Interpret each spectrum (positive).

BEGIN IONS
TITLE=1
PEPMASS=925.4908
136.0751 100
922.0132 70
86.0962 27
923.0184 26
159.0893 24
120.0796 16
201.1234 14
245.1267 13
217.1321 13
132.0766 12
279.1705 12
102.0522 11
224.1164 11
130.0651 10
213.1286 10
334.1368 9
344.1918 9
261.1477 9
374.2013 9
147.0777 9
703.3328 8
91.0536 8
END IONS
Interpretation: Fragments with one fitting formula: 130.0651 C9H8N+, 91.0536 C7H7+, 86.0962 C5H12N+. Possible markers: 86.0962 (leucine or isoleucine immonium). Formula: undetermined. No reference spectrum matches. RT 5.5 min.

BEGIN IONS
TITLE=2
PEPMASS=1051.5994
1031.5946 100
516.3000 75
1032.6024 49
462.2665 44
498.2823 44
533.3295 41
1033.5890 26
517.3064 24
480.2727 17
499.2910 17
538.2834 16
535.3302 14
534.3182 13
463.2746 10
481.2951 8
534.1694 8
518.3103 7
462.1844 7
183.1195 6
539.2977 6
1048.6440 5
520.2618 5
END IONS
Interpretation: Mass differences fit H2O to 1033.5890, HF to 1031.5946. Formula: undetermined. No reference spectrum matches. RT 4.7 min.

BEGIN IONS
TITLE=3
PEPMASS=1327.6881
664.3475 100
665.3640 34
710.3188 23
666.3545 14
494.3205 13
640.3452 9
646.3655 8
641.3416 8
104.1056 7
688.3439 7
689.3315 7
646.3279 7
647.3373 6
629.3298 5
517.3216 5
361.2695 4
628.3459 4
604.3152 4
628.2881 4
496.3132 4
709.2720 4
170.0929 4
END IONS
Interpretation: Best ion formula, uncertain: C62H109N2O24P2+. This ion alone may not settle the call. Some main peaks are unassigned, so the spectrum may be mixed. RT 6.2 min.

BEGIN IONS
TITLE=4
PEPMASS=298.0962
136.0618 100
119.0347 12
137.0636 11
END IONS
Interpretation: [M+H]+ of C11H15N5O3S, probably 5'-methylthioadenosine, CSCC1OC(n2cnc3c(N)ncnc32)C(O)C1O. Estimated probability 0.73. RT 2.6 min.
Peak formulas, by exact mass: 136.0618 = C5H6N5+ protonated adenine | 119.0347 = C5H3N4+
Candidates for C11H15N5O3S [M+H]+, with the chance of each: 5'-methylthioadenosine, CSCC1OC(n2cnc3c(N)ncnc32)C(O)C1O (0.73) | none of these (0.27)

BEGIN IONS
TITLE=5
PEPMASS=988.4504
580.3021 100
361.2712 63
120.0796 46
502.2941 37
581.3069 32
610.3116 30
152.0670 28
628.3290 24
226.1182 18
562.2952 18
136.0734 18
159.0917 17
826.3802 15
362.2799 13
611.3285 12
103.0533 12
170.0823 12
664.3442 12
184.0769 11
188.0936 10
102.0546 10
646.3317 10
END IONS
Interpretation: Mass differences fit C12H20O10 to 664.3442. Fragments with one fitting formula: 159.0917 C10H11N2+, 102.0546 C4H8NO2+. Possible markers: 159.0917 (tryptophan immonium). Formula: undetermined. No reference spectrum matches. RT 5.9 min.

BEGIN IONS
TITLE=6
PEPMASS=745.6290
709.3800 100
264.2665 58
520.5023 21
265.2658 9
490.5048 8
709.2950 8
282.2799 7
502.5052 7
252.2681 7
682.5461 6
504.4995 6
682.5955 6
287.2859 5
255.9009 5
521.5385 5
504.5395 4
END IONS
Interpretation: Best ion formula, uncertain: C42H85N2O8+. Some main peaks are unassigned, so the spectrum may be mixed. RT 10.6 min.

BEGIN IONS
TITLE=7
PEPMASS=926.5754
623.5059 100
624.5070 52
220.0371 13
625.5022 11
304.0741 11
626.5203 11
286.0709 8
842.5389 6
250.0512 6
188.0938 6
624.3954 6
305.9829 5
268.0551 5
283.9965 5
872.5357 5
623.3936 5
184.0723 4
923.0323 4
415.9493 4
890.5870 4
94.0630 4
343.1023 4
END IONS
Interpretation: Tentatively CCC=CCC=CCC=CCC=CCC=CCC=CCCC(=O)OC(COC(=O)CCCCCCCCCCCCCCC)COP(=O)(O)OCCNCC1(O)OCC(O)C(O)C1O or a related isomer (C49H84NO13P, [M+H]+). Likely class: Glycerophospholipids. Estimated probability 0.54. RT 8.7 min.
Peak formulas, by exact mass: 625.5022 = C37H69O7+ | 623.5059 = C34H71O9+ | 286.0709 = C15H12NO5+ | 283.9965 = C10H7NO7P+ | 220.0371 = C7H11NO5P+
Candidates for C49H84NO13P [M+H]+, with the chance of each: CCC=CCC=CCC=CCC=CCC=CCC=CCCC(=O)OC(COC(=O)CCCCCCCCCCCCCCC)COP(=O)(O)OCCNCC1(O)OCC(O)C(O)C1O (0.54) | none of these (0.46)

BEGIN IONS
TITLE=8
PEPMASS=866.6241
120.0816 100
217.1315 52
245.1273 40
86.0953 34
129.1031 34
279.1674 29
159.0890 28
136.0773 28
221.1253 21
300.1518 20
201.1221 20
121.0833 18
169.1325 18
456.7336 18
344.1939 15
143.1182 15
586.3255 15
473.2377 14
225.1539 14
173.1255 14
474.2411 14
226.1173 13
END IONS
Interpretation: Fragments with one fitting formula: 143.1182 C7H15N2O+. Formula: undetermined. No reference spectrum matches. RT 5.3 min.

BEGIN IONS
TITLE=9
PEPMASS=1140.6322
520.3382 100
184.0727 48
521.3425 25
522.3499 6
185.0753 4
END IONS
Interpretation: Best ion formula, uncertain: C60H97NNaO14P2+. This ion alone may not settle the call. Some main peaks are unassigned, so the spectrum may be mixed. RT 6.4 min.

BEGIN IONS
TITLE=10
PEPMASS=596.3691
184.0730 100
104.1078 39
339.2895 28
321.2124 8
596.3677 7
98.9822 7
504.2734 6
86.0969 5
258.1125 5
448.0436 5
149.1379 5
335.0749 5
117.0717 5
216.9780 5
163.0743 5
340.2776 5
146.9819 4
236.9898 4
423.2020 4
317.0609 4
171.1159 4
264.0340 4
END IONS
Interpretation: Tentatively the lipid LPC 24:6 (C32H54NO7P, [M+H]+). Estimated probability 0.56. RT 6.9 min.
Peak formulas, by exact mass: 596.3677 = C32H55NO7P+ precursor | 339.2895 = C21H39O3+ | 258.1125 = C15H16NO3+ | 171.1159 = C13H15+ | 163.0743 = C10H11O2+ | 104.1078 = C5H14NO+ | 86.0969 = C5H12N+

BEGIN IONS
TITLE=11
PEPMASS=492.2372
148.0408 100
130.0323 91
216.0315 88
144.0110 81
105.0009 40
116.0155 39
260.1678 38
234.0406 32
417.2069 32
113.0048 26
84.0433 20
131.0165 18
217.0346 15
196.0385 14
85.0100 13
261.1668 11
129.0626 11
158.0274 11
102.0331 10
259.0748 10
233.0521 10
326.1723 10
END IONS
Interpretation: Ion C21H38N3O8S+, likely [M+H]+ of C21H37N3O8S; structure open. Likely class: Carboxylic acids and derivatives. Estimated probability 0.93. RT 4.9 min.
Peak formulas, by exact mass: 417.2069 = C19H33N2O6S+ (loss of C2H5NO2) | 326.1723 = C17H26O6+• | 261.1668 = C17H25S+ | 260.1678 = C13H26NO2S+ | 233.0521 = C8H11NO7+• | 158.0274 = C6H8NO2S+ | 144.0110 = C5H6NO2S+ | 131.0165 = C5H7O2S+ | 130.0323 = C5H8NOS+ | 116.0155 = C4H6NOS+ | 113.0048 = C5H5OS+ | 105.0009 = C3H5O2S+ | 102.0331 = C7H4N+ | 85.0100 = C4H5S+ | 84.0433 = C4H6NO+
Candidates for C21H37N3O8S [M+H]+, with the chance of each: CCCCCCCCOC(=O)CCSCC(NC(=O)CCC(N)C(=O)O)C(=O)NCC(=O)O (in silico) (0.11) | CCCCC(CC)COC(=O)CCSCC(NC(=O)CCC(N)C(=O)O)C(=O)NCC(=O)O (in silico) (0.06) | none of these (0.83)

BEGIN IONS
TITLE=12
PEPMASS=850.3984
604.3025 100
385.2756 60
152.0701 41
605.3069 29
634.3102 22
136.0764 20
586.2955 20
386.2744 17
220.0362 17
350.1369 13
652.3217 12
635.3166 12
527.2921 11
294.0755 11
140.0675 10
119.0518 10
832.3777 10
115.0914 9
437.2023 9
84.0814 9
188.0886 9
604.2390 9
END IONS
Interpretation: Fragments with one fitting formula: 84.0814 C5H10N+. Formula: undetermined. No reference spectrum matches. RT 6.1 min.

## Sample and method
Organism: Mus musculus
MS platform: maXis
Study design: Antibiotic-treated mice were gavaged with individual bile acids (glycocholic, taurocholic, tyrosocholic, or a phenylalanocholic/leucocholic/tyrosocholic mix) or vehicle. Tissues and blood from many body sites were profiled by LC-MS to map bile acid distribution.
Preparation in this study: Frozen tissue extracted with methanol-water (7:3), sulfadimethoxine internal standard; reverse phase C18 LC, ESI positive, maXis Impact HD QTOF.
Sample: method: C18 reverse phase, ESI positive, maXis Impact HD; extract: methanol-water (7:3); health: healthy; material: liver; background: antibiotic treated (ampicillin, vancomycin, neomycin, metronidazole); treatment: gavage of Glycocholic acid
Project: Antibiotic Mice All Tissue
Tags: Antibiotics, Bile Acids, Mice tissue
